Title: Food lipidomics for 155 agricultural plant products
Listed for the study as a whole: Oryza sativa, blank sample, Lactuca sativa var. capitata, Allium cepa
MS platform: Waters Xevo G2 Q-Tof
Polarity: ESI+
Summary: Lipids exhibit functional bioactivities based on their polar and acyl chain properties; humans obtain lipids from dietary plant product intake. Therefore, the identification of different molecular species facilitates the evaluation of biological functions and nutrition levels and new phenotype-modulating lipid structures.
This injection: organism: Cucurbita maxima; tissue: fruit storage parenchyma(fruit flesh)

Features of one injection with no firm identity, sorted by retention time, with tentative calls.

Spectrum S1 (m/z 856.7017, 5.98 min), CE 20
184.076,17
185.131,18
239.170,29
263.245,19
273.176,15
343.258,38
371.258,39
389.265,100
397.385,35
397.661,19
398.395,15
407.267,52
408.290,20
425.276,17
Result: The ion is C53H94NO7+. This scan alone may not settle the call.

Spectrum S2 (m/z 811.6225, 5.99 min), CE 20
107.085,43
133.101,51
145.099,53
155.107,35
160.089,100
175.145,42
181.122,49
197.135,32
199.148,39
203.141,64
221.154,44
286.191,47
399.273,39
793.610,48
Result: Fragments with one fitting formula: 133.101 C10H13+, 107.085 C8H11+.

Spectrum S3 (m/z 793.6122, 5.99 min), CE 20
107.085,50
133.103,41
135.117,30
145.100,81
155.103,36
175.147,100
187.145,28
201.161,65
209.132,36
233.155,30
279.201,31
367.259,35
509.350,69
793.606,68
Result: Fragments with one fitting formula: 135.117 C10H15+, 107.085 C8H11+.

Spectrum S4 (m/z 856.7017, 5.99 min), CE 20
107.087,16 "C8H11+"
181.088,22
195.148,30
291.227,18
294.259,21
353.347,41
371.240,24 "C27H31O+"
371.270,41
389.269,100 "C24H37O4+"
390.278,23 "C27H36NO+"
397.376,30
397.393,41
407.277,94 "C24H39O5+"
425.297,35
Result: Ion formula probably C53H94NO7+. Estimated probability 0.53.

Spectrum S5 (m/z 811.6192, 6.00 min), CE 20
145.100,62 "C11H13+"
155.114,49
159.119,50
160.088,100
163.108,43
175.149,40 "C13H19+"
181.121,95 "C11H17O2+"
197.128,49
201.162,55
203.143,73 "C14H19O+"
221.149,59
286.191,41
793.606,74 "C47H86O7P+ loss of H2O"
811.623,54 "precursor"
Result: Ion formula probably C47H88O8P+. This ion alone may not settle the call. Estimated probability 0.58.

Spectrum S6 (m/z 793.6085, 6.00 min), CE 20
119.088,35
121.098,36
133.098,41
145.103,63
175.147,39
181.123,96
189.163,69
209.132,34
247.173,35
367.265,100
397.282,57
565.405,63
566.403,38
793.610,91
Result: Unknown.

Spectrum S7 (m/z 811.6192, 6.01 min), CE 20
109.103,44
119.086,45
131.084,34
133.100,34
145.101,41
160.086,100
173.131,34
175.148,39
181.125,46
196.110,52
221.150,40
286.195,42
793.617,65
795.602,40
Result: Ion formula probably C47H88O8P+. This ion alone may not settle the call.

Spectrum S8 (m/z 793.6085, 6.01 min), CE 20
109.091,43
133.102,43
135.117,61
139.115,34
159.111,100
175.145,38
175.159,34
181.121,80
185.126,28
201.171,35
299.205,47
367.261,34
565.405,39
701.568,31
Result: Fragments with one fitting formula: 135.117 C10H15+, 133.102 C10H13+.

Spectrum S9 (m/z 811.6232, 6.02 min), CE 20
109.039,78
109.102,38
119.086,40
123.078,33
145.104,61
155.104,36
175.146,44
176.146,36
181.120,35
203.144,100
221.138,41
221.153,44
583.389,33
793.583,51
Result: Fragments with one fitting formula: 119.086 C9H11+, 109.102 C8H13+.

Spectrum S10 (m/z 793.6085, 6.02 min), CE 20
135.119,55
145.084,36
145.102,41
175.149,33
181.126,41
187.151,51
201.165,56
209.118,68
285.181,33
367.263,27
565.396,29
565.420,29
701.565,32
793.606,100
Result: Fragments with one fitting formula: 145.102 C11H13+.

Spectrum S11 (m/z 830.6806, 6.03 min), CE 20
109.099,10
127.034,14
127.042,12
239.230,22
239.241,14
383.274,19 "C29H35+"
383.290,14
384.285,11
395.366,16 "C29H47+"
401.289,100 "C22H41O6+"
402.289,32
687.610,12
688.630,40
689.639,17 "C45H85O4+ loss of C6H7NO3"
Result: Tentatively 16:0-Glc-Stigmasterol, CCCCCCCCCCCCCCCC(=O)OCC1OC(OC2CCC3(C)C(=CCC4C3CCC3(C)C(C(C)C=CC(CC)C(C)C)CCC43)C2)C(O)C(O)C1O or a related isomer (C51H88O7, [M+NH4]+). Likely class: Steroids and steroid derivatives. Estimated probability 0.58.
Structure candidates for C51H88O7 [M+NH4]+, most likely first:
- 16:0-Glc-Stigmasterol, CCCCCCCCCCCCCCCC(=O)OCC1OC(OC2CCC3(C)C(=CCC4C3CCC3(C)C(C(C)C=CC(CC)C(C)C)CCC43)C2)C(O)C(O)C1O (20%)
- CCCCCCCCCCCCCCCC(=O)OCC1OC(OC2CCC3(C)C(CC=C4C3CCC3(C)C4CCC3C(C)C=CC(CC)C(C)C)C2)C(O)C(O)C1O (8%)
- C=C(C)C(CC)CCC(C)C1CCC2C3CC=C4CC(OC5OC(COC(=O)CCCCCCCCCCCCCCC)C(O)C(O)C5O)CCC4(C)C3CCC12C (4%)
- Isofucosterol 3-O-[6-O-Hexadecanoyl-b-glucopyranoside], CC=C(CCC(C)C1CCC2C3CC=C4CC(OC5OC(COC(=O)CCCCCCCCCCCCCCC)C(O)C(O)C5O)CCC4(C)C3CCC12C)C(C)C (4%)
- not listed (64%)

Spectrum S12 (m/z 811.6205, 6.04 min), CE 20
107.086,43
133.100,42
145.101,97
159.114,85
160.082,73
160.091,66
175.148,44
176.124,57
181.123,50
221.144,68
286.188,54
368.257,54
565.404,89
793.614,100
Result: Mass differences fit H2O to 793.614. Fragments with one fitting formula: 107.086 C8H11+.

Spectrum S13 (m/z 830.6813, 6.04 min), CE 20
109.031,8
127.039,25 "C6H7O3+"
145.049,12 "C6H9O4+"
239.230,18
239.243,18
240.241,8
383.280,28 "C22H39O5+"
395.363,13
395.383,12
401.289,100 "C22H41O6+"
402.294,20
687.609,7
688.632,47
689.643,6 "C45H85O4+ loss of C6H7NO3"
Result: Likely formula C51H88O7 ([M+NH4]+, ion C51H92NO7+). Likely class: Steroids and steroid derivatives. Estimated probability 0.95.
Structure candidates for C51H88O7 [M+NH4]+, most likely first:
- CCCCCCCCCCCCCCCC(=O)OCC1OC(OC2CCC3(C)C(CC=C4C3CCC3(C)C4CCC3C(C)C=CC(CC)C(C)C)C2)C(O)C(O)C1O (22%)
- not listed (78%)

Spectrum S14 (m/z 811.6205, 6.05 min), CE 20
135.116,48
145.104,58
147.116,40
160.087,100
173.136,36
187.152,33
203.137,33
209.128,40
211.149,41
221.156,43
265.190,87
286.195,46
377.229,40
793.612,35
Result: Mass differences fit H2O to 793.612.

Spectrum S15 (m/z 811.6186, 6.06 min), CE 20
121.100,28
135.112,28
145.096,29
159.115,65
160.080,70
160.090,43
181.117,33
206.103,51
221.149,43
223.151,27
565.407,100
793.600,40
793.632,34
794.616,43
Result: Fragments with one fitting formula: 145.096 C6H13N2O2+, 135.112 C5H15N2O2+.
